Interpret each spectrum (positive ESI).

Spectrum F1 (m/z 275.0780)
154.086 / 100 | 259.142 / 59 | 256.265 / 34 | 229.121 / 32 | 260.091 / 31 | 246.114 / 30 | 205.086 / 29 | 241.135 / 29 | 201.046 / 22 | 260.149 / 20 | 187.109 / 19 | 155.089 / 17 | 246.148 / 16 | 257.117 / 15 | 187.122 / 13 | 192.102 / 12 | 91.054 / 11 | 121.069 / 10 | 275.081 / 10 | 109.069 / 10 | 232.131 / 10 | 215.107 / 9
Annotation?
By mass alone: 154.086 C8H12NO2+, 91.054 C7H7+. Eluted at 278 s.

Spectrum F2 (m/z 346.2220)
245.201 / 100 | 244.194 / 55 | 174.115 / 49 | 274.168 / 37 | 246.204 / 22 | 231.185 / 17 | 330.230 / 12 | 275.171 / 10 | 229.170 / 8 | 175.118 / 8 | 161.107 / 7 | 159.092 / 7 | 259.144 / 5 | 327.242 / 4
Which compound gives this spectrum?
By mass alone: 161.107 C10H13N2+, 159.092 C10H11N2+. Eluted at 279 s.

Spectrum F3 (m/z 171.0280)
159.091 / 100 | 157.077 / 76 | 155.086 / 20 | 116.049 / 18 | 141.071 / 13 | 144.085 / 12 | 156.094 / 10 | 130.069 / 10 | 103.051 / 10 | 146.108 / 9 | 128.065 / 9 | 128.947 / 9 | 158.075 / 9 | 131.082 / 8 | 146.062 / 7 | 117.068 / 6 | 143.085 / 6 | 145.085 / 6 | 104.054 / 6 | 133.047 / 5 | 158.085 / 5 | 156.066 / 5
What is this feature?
By mass alone: 116.049 C8H6N+. Eluted at 280 s.

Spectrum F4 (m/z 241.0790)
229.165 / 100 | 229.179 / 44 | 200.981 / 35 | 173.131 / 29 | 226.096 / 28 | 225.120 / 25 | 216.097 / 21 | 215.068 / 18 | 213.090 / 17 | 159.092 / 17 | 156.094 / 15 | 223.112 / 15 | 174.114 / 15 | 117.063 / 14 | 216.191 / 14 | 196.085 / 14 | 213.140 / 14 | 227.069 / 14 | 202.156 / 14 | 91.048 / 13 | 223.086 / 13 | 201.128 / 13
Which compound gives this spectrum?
No annotation. Eluted at 281 s.

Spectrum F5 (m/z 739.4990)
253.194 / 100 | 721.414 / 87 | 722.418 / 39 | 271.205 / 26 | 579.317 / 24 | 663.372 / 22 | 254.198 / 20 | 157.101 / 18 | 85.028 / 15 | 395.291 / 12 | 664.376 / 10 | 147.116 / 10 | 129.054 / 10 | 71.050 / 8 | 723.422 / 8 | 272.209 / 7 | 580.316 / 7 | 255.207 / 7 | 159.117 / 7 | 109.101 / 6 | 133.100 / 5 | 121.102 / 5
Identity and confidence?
By mass alone: 159.117 C12H15+, 157.101 C12H13+, 121.102 C9H13+, 109.101 C8H13+, 85.028 C4H5O2+, 71.050 C4H7O+. Eluted at 286 s.

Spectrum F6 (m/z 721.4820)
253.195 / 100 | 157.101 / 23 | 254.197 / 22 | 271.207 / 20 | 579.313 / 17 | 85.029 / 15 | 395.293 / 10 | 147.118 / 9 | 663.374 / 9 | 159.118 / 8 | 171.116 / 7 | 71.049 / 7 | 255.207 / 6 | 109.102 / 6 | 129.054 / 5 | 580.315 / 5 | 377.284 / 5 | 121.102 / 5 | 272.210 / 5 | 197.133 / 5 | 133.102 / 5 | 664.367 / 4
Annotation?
By mass alone: 157.101 C12H13+, 147.118 C11H15+, 121.102 C9H13+, 109.102 C8H13+, 85.029 C4H5O2+, 71.049 C4H7O+. Eluted at 286 s.

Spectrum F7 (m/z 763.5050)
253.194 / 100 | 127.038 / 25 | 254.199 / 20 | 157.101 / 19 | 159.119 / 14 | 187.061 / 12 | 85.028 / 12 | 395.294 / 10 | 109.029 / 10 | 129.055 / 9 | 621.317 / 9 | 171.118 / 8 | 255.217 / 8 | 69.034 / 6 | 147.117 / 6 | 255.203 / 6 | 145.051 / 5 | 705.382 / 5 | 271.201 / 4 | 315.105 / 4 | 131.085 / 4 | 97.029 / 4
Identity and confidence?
By mass alone: 157.101 C12H13+, 147.117 C11H15+, 129.055 C6H9O3+, 109.029 C6H5O2+, 85.028 C4H5O2+, 69.034 C4H5O+. Eluted at 287 s.

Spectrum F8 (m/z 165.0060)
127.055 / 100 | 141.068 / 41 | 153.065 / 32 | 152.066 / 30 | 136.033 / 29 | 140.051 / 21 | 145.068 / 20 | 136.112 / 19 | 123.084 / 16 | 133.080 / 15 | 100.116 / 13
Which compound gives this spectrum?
No confident match or formula. Eluted at 291 s.

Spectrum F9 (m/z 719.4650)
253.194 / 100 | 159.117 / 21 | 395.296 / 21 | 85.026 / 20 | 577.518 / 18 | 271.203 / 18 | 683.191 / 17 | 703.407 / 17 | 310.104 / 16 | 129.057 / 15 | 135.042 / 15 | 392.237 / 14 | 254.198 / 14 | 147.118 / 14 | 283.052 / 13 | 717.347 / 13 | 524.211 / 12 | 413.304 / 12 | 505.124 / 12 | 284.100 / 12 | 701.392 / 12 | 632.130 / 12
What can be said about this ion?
By mass alone: 159.117 C12H15+, 147.118 C11H15+. Eluted at 292 s.

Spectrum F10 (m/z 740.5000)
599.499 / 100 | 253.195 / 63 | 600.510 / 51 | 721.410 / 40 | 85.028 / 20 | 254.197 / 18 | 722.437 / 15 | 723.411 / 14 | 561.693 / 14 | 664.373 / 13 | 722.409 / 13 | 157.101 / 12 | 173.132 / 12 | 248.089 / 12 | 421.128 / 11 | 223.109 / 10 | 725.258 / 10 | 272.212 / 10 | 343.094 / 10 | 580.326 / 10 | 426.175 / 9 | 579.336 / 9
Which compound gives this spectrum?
By mass alone: 173.132 C13H17+, 157.101 C12H13+, 85.028 C4H5O2+. Eluted at 292 s.

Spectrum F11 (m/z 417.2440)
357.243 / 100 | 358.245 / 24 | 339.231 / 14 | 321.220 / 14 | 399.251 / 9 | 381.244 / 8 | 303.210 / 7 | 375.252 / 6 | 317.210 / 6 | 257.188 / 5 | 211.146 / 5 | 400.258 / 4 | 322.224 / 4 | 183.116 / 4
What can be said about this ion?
Tentative formulas, best first: C23H38NaO3S+ 0.21. Eluted at 294 s.

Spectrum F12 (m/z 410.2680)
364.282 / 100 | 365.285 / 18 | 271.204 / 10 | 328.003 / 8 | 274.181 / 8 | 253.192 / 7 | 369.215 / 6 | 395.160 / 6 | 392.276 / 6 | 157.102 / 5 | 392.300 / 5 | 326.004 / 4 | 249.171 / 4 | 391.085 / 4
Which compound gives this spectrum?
Tentative formulas, best first: C19H41NO6P+ 0.15. Eluted at 298 s.

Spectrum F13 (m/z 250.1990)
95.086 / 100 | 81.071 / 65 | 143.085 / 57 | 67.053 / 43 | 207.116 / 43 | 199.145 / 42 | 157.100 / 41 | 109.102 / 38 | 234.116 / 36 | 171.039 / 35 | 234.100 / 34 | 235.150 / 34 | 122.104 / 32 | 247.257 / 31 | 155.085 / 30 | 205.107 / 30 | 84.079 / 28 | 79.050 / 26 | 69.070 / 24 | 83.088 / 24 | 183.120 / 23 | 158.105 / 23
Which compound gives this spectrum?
Not annotated. Eluted at 300 s.

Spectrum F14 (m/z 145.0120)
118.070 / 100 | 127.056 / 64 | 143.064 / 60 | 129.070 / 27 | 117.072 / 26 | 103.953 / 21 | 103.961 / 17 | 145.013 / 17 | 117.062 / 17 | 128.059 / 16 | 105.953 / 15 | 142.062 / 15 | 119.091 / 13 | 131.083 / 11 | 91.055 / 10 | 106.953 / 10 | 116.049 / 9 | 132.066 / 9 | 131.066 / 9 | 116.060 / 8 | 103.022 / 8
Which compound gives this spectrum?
Unassigned. Eluted at 303 s.

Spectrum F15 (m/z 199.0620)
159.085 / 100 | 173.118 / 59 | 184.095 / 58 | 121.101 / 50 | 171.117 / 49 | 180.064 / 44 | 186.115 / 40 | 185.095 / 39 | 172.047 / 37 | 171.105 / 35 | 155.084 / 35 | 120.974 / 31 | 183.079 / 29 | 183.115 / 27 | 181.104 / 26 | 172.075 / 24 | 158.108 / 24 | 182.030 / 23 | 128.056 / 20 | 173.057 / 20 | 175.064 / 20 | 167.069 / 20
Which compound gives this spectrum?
No annotation. Eluted at 304 s.

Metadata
Species: Lecanicillium psalliotae
Acquired on: Xevo TQ MS
Medium: oats
Strain: H35
Title: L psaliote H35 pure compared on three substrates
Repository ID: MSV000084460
